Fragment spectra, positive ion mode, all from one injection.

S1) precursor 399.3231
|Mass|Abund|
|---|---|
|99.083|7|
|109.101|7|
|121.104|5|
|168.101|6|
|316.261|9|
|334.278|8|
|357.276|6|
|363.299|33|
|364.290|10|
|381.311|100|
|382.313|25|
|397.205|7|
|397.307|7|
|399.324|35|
Tentative composition C27H43O2+. This spectrum alone may not be enough to confirm it. Retention time: 284 s.

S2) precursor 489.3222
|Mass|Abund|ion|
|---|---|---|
|161.134|30|C12H17+|
|187.149|30|C14H19+|
|201.127|28|C14H17O+|
|203.145|25||
|261.147|60|C16H21O3+|
|353.248|25|C24H33O2+|
|371.261|35|C24H35O3+|
|389.281|25||
|453.300|71|C29H41O4+ (2 H2O lost)|
|471.312|100|C29H43O5+ (H2O lost)|
|472.310|26||
|487.257|28||
|487.310|55||
|489.322|72|precursor|
Tentative composition C29H45O6+. Retention time: 274 s.

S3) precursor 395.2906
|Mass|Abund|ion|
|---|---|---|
|87.092|5||
|161.092|2||
|163.074|4||
|175.077|3|C11H11O2+|
|245.191|4|C17H25O+|
|255.173|2||
|273.185|3|C18H25O2+|
|330.240|5||
|331.249|2||
|359.271|9||
|360.255|3||
|377.280|36|C25H38NaO+ (H2O lost)|
|378.285|6||
|395.291|100|precursor|
Tentative composition C25H40NaO2+. Another ion of the same compound would help confirm this. Retention time: 277 s.

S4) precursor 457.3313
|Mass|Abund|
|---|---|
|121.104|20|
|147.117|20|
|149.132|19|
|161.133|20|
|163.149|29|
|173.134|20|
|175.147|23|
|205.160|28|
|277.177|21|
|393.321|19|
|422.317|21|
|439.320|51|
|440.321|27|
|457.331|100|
C29H45O4+; most likely C29H44O4 as [M+H]+. No structure assigned. Retention time: 304 s.

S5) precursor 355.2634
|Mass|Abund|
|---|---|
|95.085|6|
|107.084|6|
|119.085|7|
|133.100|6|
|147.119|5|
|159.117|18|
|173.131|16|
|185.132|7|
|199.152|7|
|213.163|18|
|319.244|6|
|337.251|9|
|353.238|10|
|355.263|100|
The ion is C24H35O2+. Retention time: 284 s.

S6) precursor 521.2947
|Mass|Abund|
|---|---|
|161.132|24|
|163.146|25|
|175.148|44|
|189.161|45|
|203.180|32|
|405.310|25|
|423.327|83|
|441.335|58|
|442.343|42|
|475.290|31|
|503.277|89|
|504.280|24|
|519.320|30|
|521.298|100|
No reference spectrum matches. Formula: undetermined. Losses from the precursor: CH2O2 to 475.290. Retention time: 301 s.

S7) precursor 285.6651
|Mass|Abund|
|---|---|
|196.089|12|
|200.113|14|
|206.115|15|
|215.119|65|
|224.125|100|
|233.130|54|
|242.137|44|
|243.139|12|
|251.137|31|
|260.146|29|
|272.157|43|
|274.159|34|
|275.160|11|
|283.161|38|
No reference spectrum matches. Formula: undetermined. Retention time: 283 s.

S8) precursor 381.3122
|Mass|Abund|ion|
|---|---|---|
|95.084|7|C7H11+|
|131.086|7|C10H11+|
|145.100|6||
|161.109|5||
|167.114|6||
|336.892|5||
|345.203|5||
|346.277|18|C22H36NO2+ (H2O + NH3 lost)|
|348.193|5||
|362.296|7||
|363.303|100|C22H39N2O2+ (H2O lost)|
|364.307|20||
|378.275|5||
|381.310|30|precursor|
Tentative composition C22H41N2O3+. This scan alone may not settle the call. Retention time: 301 s.

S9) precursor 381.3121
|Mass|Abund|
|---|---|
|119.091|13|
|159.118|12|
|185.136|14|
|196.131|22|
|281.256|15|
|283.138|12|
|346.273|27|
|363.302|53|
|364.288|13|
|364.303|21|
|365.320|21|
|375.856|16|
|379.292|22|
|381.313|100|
Tentative composition C22H41N2O3+. Retention time: 305 s.

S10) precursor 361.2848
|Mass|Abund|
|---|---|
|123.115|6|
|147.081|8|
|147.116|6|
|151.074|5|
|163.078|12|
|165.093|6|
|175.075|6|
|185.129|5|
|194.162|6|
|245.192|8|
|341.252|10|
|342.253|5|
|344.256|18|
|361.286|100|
Tentative composition C22H37N2O2+. Retention time: 290 s.

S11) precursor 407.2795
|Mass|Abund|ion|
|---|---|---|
|199.148|9|C15H19+|
|213.162|18|C16H21+|
|243.138|10||
|307.245|15||
|325.252|10|C23H33O+ (CH6O4 lost)|
|335.235|13|C24H31O+ (H8O4 lost)|
|343.265|12|C23H35O2+ (CH2O2 + H2O lost)|
|353.247|45|C24H33O2+ (3 H2O lost)|
|361.274|11|C23H37O3+ (CH2O2 lost)|
|371.259|100|C24H35O3+ (2 H2O lost)|
|372.263|11||
|389.265|47||
|390.278|14||
|407.280|77|precursor|
Likely 3-alpha-7-beta-12-keto, CC(CCC(=O)O)C1CCC2C3C(O)CC4CC(O)CCC4(C)C3CC(=O)C12C or a close isomer (C24H38O5, [M+H]+). Likely class: Steroids and steroid derivatives. Retention time: 291 s.
Chance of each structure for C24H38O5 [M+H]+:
- 3-alpha-7-beta-12-keto, CC(CCC(=O)O)C1CCC2C3C(O)CC4CC(O)CCC4(C)C3CC(=O)C12C 0.24
- CC(CCC(=O)O)C1CCC2C3C(=O)CC4CC(O)CCC4(C)C3C(O)CC12C 0.09
- 3alpha,12beta-Dihydroxy-11-oxo-5beta-cholan-24-oic Acid, CC(CCC(=O)O)C1CCC2C3CCC4CC(O)CCC4(C)C3C(=O)C(O)C12C 0.08
- CC(CCC(=O)O)C1CC(=O)C2C3CCC4CC(O)CCC4(C)C3CC(O)C12C 0.03
- something else 0.56

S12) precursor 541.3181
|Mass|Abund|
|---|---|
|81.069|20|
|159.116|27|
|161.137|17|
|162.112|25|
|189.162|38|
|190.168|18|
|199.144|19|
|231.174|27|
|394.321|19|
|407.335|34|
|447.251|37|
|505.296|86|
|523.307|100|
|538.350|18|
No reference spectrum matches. Formula: undetermined. Losses from the precursor: H2O to 523.307, 2 H2O to 505.296. Retention time: 288 s.

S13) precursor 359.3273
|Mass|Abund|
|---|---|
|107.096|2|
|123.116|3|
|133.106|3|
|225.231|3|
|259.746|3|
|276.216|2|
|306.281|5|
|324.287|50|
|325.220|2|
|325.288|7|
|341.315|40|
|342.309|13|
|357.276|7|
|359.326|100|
Tentative composition C20H43N2O3+. This scan alone may not settle the call. Retention time: 294 s.

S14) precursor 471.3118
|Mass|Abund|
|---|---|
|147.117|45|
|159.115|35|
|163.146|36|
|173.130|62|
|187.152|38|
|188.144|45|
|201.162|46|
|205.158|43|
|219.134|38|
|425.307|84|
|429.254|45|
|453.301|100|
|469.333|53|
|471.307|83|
Tentative composition C29H43O5+. Some main peaks are unassigned, so the spectrum may be mixed. Retention time: 290 s.

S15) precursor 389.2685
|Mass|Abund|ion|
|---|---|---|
|121.102|14|C9H13+|
|147.116|15||
|159.115|20||
|161.133|13|C12H17+|
|173.135|12||
|185.133|17|C14H17+|
|335.233|18||
|343.268|13||
|353.248|45|C24H33O2+ (2 H2O lost)|
|355.268|42||
|371.258|100|C24H35O3+ (H2O lost)|
|372.258|26||
|373.270|17||
|389.267|46|precursor|
The ion is C24H37O4+. Likely class: Steroids and steroid derivatives. This scan alone may not settle the call. Retention time: 293 s.
Chance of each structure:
- 3,12-Diketocholanic acid, CC(CCC(=O)O)C1CCC2C3CCC4CC(=O)CCC4(C)C3CC(=O)C12C as [M+H]+ 0.22
- CC(CCC(=O)O)C1CCC2C3C(O)C(O)C4CC(O)CCC4(C)C3CC(O)C12C as [M+H-2H2O]+ 0.05
- 3,6-Diketocholanic acid, CC(CCC(=O)O)C1CCC2C3CC(=O)C4CC(=O)CCC4(C)C3CCC12C as [M+H]+ 0.04
- 3,7-Diketocholanic acid, CC(CCC(=O)O)C1CCC2C3C(=O)CC4CC(=O)CCC4(C)C3CCC12C as [M+H]+ 0.04
- something else 0.65

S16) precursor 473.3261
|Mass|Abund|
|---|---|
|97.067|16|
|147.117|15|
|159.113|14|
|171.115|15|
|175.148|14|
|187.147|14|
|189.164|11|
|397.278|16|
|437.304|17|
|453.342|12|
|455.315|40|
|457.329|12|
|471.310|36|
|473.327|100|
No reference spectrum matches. Formula: undetermined. Losses from the precursor: H2O to 455.315, 2 H2O to 437.304. Small ions: 147.117 C11H15+. Retention time: 305 s.

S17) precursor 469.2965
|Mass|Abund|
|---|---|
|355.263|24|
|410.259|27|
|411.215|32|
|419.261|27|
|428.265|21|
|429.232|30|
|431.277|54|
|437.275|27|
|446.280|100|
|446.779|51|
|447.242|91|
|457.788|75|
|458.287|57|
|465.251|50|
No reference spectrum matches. Formula: undetermined. Retention time: 283 s.

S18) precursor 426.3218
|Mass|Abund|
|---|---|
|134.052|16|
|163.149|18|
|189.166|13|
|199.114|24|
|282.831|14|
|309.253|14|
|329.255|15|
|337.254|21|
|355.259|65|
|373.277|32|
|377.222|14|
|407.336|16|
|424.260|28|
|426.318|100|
Tentative composition C24H44NO5+. Retention time: 284 s.

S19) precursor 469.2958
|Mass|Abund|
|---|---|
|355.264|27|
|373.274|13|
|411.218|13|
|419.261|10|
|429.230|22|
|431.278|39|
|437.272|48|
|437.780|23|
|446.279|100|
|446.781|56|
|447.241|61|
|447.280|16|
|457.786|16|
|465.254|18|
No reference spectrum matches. Formula: undetermined. Losses from the precursor: CH4O to 437.272. Retention time: 296 s.

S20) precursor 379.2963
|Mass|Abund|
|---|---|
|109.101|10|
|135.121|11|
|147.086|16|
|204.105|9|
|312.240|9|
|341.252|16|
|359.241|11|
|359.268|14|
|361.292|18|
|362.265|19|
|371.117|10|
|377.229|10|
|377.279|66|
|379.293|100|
Tentative composition C22H39N2O3+. This scan alone may not settle the call. Retention time: 280 s.

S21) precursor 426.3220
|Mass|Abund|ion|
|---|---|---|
|91.055|7|C7H7+|
|187.149|10|C14H19+|
|199.146|7||
|201.161|7||
|211.149|8|C16H19+|
|213.166|10|C16H21+|
|239.180|8||
|247.170|15||
|355.264|100|C24H35O2+ (H9NO3 lost)|
|356.261|17|C23H34NO2+ (CH10O3 lost)|
|373.272|62|C24H37O3+ (2 H2O + NH3 lost)|
|374.281|9||
|424.321|7||
|426.320|38|precursor|
Tentatively cholic acid, CC(CCC(=O)O)C1CCC2C3C(O)CC4CC(O)CCC4(C)C3CC(O)C12C or a related isomer (C24H40O5, [M+NH4]+). Likely class: Steroids and steroid derivatives. Retention time: 299 s.
Chance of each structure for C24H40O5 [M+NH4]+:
- cholic acid, CC(CCC(=O)O)C1CCC2C3C(O)CC4CC(O)CCC4(C)C3CC(O)C12C 0.34
- 1,3,12-Trihydroxycholan-24-oic acid, CC(CCC(=O)O)C1CCC2C3CCC4CC(O)CC(O)C4(C)C3CC(O)C12C 0.07
- CC(CCC(=O)O)C1CC(O)C2C3CCC4CC(O)CCC4(C)C3C(O)CC12C 0.05
- avicholic acid, CC(CCC(=O)O)C1C(O)CC2C3C(O)CC4CC(O)CCC4(C)C3CCC21C 0.05
- 1beta,3alpha,7alpha-Trihydroxy-5beta-cholan-24-oic Acid, CC(CCC(=O)O)C1CCC2C3C(O)CC4CC(O)CC(O)C4(C)C3CCC12C 0.04
- something else 0.45

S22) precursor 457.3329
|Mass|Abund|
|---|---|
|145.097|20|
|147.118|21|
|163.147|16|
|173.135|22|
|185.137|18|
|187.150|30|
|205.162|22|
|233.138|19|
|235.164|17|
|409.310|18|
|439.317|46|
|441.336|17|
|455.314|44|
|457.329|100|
The ion is C29H45O4+. Retention time: 302 s.

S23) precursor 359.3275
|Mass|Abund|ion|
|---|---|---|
|81.071|2|C6H9+|
|235.134|2||
|257.191|2||
|302.252|2||
|306.278|2|C20H36NO+ (2 H2O + NH3 lost)|
|324.290|27|C20H38NO2+ (H2O + NH3 lost)|
|325.297|5||
|339.306|3||
|341.316|33|C20H41N2O2+ (H2O lost)|
|342.317|4||
|343.267|2||
|357.276|6||
|357.309|2||
|359.326|100|precursor|
Tentative composition C20H43N2O3+. This scan alone may not settle the call. Retention time: 295 s.

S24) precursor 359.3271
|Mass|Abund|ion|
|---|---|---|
|81.070|3|C6H9+|
|95.089|2||
|145.103|3||
|186.089|2||
|257.225|2|C14H29N2O2+|
|278.289|3||
|324.290|31|C20H38NO2+ (H2O + NH3 lost)|
|325.292|7||
|341.314|36|C20H41N2O2+ (H2O lost)|
|342.306|7||
|342.315|7||
|343.264|3||
|357.282|2||
|359.327|100|precursor|
Tentative composition C20H43N2O3+. Retention time: 293 s.

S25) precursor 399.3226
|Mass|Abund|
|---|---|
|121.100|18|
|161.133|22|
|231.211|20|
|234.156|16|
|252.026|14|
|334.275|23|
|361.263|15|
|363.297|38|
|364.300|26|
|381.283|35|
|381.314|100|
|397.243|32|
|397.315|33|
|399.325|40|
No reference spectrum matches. Formula: undetermined. Losses from the precursor: H2O to 381.314. Small ions: 161.133 C12H17+. Retention time: 286 s.

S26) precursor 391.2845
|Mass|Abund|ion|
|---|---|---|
|119.086|5|C9H11+|
|147.117|6|C11H15+|
|161.134|8|C12H17+|
|207.139|9|C13H19O2+|
|213.162|5|C16H21+|
|247.170|5|C16H23O2+|
|261.187|6|C17H25O2+|
|337.255|4|C24H33O+ (3 H2O lost)|
|355.264|39|C24H35O2+ (2 H2O lost)|
|356.261|5||
|373.274|100|C24H37O3+ (H2O lost)|
|374.278|17||
|391.284|7|precursor|
Tentatively cholic acid, CC(CCC(=O)O)C1CCC2C3C(O)CC4CC(O)CCC4(C)C3CC(O)C12C or a related isomer (C24H40O5, [M+H-H2O]+). Likely class: Steroids and steroid derivatives. Retention time: 272 s.
Chance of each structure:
- 3beta-Hydroxy-11-oxo-5beta-cholan-24-oic Acid, CC(CCC(=O)O)C1CCC2C3CCC4CC(O)CCC4(C)C3C(=O)CC12C as [M+H]+ 0.06
- cholic acid, CC(CCC(=O)O)C1CCC2C3C(O)CC4CC(O)CCC4(C)C3CC(O)C12C as [M+H-H2O]+ 0.04
- 3a,7k-chenodeoxy-cholic-acid, CC(CCC(=O)O)C1CCC2C3C(=O)CC4CC(O)CCC4(C)C3CCC12C as [M+H]+ 0.04
- something else 0.86

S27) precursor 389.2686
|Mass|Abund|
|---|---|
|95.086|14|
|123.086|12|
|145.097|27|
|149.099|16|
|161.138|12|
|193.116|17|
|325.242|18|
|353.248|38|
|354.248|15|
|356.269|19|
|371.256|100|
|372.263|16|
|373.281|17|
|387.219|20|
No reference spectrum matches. Candidate ion formulas, none certain: C24H37O4+ (score 0.90, explains 45%). Under C24H37O4+: peaks explained: 371.256 C24H35O3+, 353.248 C24H33O2+, 95.086 C7H11+. Losses from the precursor: H2O to 371.256, 2 H2O to 353.248. Retention time: 291 s.

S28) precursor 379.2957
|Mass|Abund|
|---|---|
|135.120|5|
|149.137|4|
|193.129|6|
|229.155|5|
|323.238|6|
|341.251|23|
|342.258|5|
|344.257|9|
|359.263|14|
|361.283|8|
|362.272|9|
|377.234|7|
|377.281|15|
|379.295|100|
Tentative composition C22H39N2O3+. This scan alone may not settle the call. Retention time: 278 s.

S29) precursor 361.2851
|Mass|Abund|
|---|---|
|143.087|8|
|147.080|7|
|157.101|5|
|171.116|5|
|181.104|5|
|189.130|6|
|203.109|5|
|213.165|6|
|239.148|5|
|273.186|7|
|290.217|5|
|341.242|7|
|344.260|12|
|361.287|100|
Tentative composition C22H37N2O2+. Retention time: 289 s.

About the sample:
Organism: Mus musculus
MS platform: Bruker impact HD (Q-TOF)
Preparation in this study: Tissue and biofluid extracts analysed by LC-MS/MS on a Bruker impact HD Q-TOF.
Treatment: poly(I:C) (maternal immune stimulation)
Time: embryonic day 17.5
Dataset: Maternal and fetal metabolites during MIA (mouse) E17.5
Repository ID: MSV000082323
